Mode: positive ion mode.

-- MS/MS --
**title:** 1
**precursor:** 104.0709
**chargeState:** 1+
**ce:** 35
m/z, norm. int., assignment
57.0342, 23, C3H5O+ (loss of CH5NO)
58.0659, 14, C3H8N+ (loss of CH2O2)
62.9298, 10, 
86.0606, 100, C4H8NO+ (loss of H2O)
104.0709, 94, C4H10NO2+ (precursor)
ID: [M+H]+ of C4H9NO2, probably 3-aminoisobutanoic acid, CC(CN)C(=O)O. Elutes at 0.4 min.
Chance of each structure for C4H9NO2 [M+H]+: 0.80 3-aminoisobutanoic acid, CC(CN)C(=O)O; 0.20 other

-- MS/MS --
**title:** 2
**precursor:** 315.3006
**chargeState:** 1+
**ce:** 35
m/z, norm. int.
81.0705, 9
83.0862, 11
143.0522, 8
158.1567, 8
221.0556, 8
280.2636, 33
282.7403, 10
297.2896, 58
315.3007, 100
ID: The ion is C18H39N2O2+. Elutes at 0.4 min.

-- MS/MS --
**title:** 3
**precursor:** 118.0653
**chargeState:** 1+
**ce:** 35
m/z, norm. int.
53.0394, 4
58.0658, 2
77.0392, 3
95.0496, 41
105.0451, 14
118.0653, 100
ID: Ion formula probably C8H8N+. Elutes at 0.2 min.

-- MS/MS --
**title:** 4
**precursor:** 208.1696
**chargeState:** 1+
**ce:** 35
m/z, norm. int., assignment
54.0018, 6, 
70.0659, 9, C4H8N+ (loss of C9H14O)
96.0814, 10, C6H10N+ (loss of C7H12O)
100.0248, 8, 
100.8586, 5, 
110.1153, 6, 
135.0803, 16, C9H11O+ (loss of C4H11N)
152.1068, 69, C9H14NO+ (loss of C4H8)
175.2116, 6, 
180.0709, 6, 
185.0768, 10, 
185.2151, 6, 
191.1178, 7, 
208.1696, 100, C13H22NO+ (precursor)
ID: Ion formula probably C13H22NO+. The call may need more than this one scan. Elutes at 0.4 min.
Chance of each structure for C13H21NO [M+H]+: 0.15 4-[2-(tert-butylamino)ethyl]-2-methylphenol, Cc1cc(CCNC(C)(C)C)ccc1O; 0.04 4-[3-(tert-butylamino)propyl]phenol, CC(C)(C)NCCCc1ccc(O)cc1; 0.81 other

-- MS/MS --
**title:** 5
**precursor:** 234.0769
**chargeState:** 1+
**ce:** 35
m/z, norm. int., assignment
112.0735, 19, C4H11NNaO+ (loss of C3H6O3S)
144.9929, 73, C3H6NaO3S+ (loss of C4H11NO)
178.1227, 8, 
186.0195, 4, 
187.8825, 10, 
210.8985, 7, 
218.8839, 3, 
234.0768, 100, C7H17NNaO4S+ (precursor)
ID: Tentatively C[N+](C)(CCO)CCCS(=O)(=O)[O-] (C7H17NO4S, [M+Na]+). Likely class: Organic sulfonic acids and derivatives. Elutes at 0.5 min.
Chance of each structure for C7H17NO4S [M+Na]+: 0.54 C[N+](C)(CCO)CCCS(=O)(=O)[O-]; 0.46 other

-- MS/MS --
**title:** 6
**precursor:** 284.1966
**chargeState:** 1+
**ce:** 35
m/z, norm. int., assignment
56.0784, 7, 
57.0655, 7, 
63.0182, 7, 
63.0413, 7, 
67.9571, 7, 
68.0679, 6, 
72.9778, 6, 
73.0012, 7, 
73.0252, 9, 
123.0945, 7, 
193.1338, 23, C11H17N2O+ (loss of C3H9NO2)
239.1391, 100, C12H19N2O3+ (loss of C2H7N)
284.1967, 10, C14H26N3O3+ (precursor)
ID: The ion is C14H26N3O3+. This scan alone may not settle the call. Elutes at 0.5 min.

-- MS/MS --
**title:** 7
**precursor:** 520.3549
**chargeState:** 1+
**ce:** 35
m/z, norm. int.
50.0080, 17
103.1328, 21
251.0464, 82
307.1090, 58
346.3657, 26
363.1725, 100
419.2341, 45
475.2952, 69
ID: Ion formula probably C30H51NO4P+. Elutes at 0.3 min.

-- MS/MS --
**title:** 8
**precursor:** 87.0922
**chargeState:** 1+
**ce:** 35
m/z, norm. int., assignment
70.0658, 100, C4H8N+ (loss of NH3)
87.0922, 31, C4H11N2+ (precursor)
ID: Ion C4H11N2+, likely [M+H]+ of C4H10N2; structure open. Elutes at 0.2 min.
Chance of each structure for C4H10N2 [M+H]+: 0.11 2-methylprop-1-ene-1,1-diamine, CC(C)=C(N)N; 0.04 1-imino-2-methylpropan-2-amine, CC(C)(N)C=N; 0.04 but-3-ene-1,1-diamine, C=CCC(N)N; 0.04 2-(methylideneamino)propan-2-amine, C=NC(C)(C)N; 0.03 pyrrolidin-3-amine, NC1CCNC1; 0.74 other

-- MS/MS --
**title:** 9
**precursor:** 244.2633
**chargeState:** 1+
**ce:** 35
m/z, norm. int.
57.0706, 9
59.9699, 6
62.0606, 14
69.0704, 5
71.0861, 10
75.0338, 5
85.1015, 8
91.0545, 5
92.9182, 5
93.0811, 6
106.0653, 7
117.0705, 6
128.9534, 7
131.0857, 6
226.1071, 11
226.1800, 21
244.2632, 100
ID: Ion C15H34NO+, likely [M+H]+ of C15H33NO; structure open. Elutes at 0.2 min.

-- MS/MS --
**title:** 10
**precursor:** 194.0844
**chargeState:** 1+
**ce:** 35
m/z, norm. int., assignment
58.0659, 3, C3H8N+ (loss of C4H8O3S)
71.0737, 6, 
72.0815, 61, C4H10N+ (loss of C3H6O3S)
123.0112, 20, C3H7O3S+ (loss of C4H9N)
135.0441, 8, 
141.0217, 4, 
147.0805, 11, 
194.0845, 100, C7H16NO3S+ (precursor)
ID: Ion formula probably C7H16NO3S+. Elutes at 0.3 min.

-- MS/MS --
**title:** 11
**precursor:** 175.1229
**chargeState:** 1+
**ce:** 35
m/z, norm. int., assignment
55.0094, 2, 
62.9511, 2, 
64.0410, 2, 
102.0809, 2, 
119.0854, 2, C9H11+ (loss of C2H4N2)
140.8485, 2, 
146.0843, 2, C9H10N2+•
159.0919, 2, C10H11N2+ (loss of CH4)
160.0995, 4, C10H12N2+•
175.1229, 100, C11H15N2+ (precursor)
ID: Ion formula probably C11H15N2+. Elutes at 0.4 min.
Chance of each structure for C11H14N2 [M+H]+: 0.11 3-ethyl-1-methylindol-2-amine, CCc1c(N)n(C)c2ccccc12; 0.04 2-ethyl-5,6-dimethyl-1H-benzimidazole, CCc1nc2cc(C)c(C)cc2[nH]1; 0.85 other

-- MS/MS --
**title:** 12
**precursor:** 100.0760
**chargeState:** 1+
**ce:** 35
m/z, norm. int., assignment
55.0549, 1, C4H7+ (loss of CH3NO)
57.0706, 1, C4H9+ (loss of HNCO)
58.0295, 2, C2H4NO+ (loss of C3H6)
58.0659, 1, C3H8N+ (loss of C2H2O)
69.0341, 2, C4H5O+ (loss of CH5N)
72.0451, 8, C3H6NO+ (loss of C2H4)
82.0657, 3, C5H8N+ (loss of H2O)
83.0246, 1, 
83.0497, 1, C5H7O+ (loss of NH3)
83.0861, 3, 
100.0761, 100, C5H10NO+ (precursor)
ID: Ion C5H10NO+, likely [M+H]+ of C5H9NO; structure open. Elutes at 0.3 min.
Chance of each structure for C5H9NO [M+H]+: 0.17 Butyl isocyanate, CCCCN=C=O; 0.07 4-ethylazetidin-2-one, CCC1CC(=O)N1; 0.76 other

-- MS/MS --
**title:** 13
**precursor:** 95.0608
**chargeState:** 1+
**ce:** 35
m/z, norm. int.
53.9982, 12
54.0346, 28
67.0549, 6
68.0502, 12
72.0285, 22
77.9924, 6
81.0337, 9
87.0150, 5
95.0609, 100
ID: Mass differences fit HCN to 68.0502. No confident formula. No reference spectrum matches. Elutes at 0.3 min.

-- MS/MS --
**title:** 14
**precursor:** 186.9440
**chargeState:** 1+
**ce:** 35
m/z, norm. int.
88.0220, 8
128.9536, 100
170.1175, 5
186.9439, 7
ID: Likely inorganic or metal-containing ion. Elutes at 0.4 min.

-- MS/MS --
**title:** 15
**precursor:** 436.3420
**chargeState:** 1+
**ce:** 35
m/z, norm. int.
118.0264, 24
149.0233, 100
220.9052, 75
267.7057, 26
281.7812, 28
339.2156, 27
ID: Ion formula probably C26H46NO4+. Much of the strong signal is not assigned to this ion. Elutes at 0.4 min.

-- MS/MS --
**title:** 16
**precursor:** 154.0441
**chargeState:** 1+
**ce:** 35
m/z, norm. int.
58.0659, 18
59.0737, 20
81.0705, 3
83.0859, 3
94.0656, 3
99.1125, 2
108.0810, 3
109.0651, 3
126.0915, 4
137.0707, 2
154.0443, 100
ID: Small ions: 109.0651 C7H9O+, 94.0656 C6H8N+, 81.0705 C6H9+. No confident formula. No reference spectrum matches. Elutes at 0.4 min.

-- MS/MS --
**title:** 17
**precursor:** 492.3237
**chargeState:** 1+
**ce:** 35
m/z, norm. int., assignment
57.0705, 19, C4H9+
63.9460, 13, 
82.0145, 15, 
87.0716, 11, 
204.2265, 13, 
251.0469, 97, C12H12O4P+
271.8981, 11, 
305.1149, 12, 
307.1085, 73, 
363.1719, 100, C20H28O4P+ (loss of C8H19N)
398.8335, 12, 
419.2331, 60, 
475.2981, 46, C28H44O4P+ (loss of NH3)
ID: Tentatively bis(2,4-ditert-butylphenyl) hydrogen phosphate, CC(C)(C)c1ccc(OP(=O)(O)Oc2ccc(C(C)(C)C)cc2C(C)(C)C)c(C(C)(C)C)c1 (C28H43O4P, [M+NH4]+). Likely class: Organic phosphoric acids and derivatives. This scan alone may not settle the call. Elutes at 0.4 min.
Chance of each structure for C28H43O4P [M+NH4]+: 0.59 bis(2,4-ditert-butylphenyl) hydrogen phosphate, CC(C)(C)c1ccc(OP(=O)(O)Oc2ccc(C(C)(C)C)cc2C(C)(C)C)c(C(C)(C)C)c1; 0.03 bis(2,6-ditert-butylphenyl) hydrogen phosphate, CC(C)(C)c1cccc(C(C)(C)C)c1OP(=O)(O)Oc1c(C(C)(C)C)cccc1C(C)(C)C; 0.03 CC(C)(C)CC(C)(C)c1ccc(OP(=O)(O)Oc2ccc(C(C)(C)CC(C)(C)C)cc2)cc1; 0.35 other

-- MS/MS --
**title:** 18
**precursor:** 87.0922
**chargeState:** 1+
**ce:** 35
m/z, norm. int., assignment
70.0658, 100, C4H8N+ (loss of NH3)
87.0922, 32, C4H11N2+ (precursor)
ID: Ion C4H11N2+, likely [M+H]+ of C4H10N2; structure open. Elutes at 0.5 min.
Chance of each structure for C4H10N2 [M+H]+: 0.11 2-methylprop-1-ene-1,1-diamine, CC(C)=C(N)N; 0.04 1-imino-2-methylpropan-2-amine, CC(C)(N)C=N; 0.04 but-3-ene-1,1-diamine, C=CCC(N)N; 0.04 2-(methylideneamino)propan-2-amine, C=NC(C)(C)N; 0.03 pyrrolidin-3-amine, NC1CCNC1; 0.74 other

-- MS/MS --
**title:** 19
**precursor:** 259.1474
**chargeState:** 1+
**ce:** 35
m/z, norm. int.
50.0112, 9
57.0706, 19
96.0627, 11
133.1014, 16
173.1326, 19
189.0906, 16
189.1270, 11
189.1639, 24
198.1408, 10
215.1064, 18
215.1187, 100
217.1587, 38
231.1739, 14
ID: Small ions: 133.1014 C10H13+. No confident formula. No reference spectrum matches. Elutes at 0.3 min.

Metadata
Mass spectrometer: Q Exactive
Study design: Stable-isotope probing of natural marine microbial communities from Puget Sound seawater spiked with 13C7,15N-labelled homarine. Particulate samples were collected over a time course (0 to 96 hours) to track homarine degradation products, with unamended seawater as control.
Sample metadata: run type: pooled QC; method: HILIC positive mode DDA; material: Marine particulate matter; chromatography: HILIC; SeQuant ZIC- pHILIC (150 x 2.1mm,5um)
Data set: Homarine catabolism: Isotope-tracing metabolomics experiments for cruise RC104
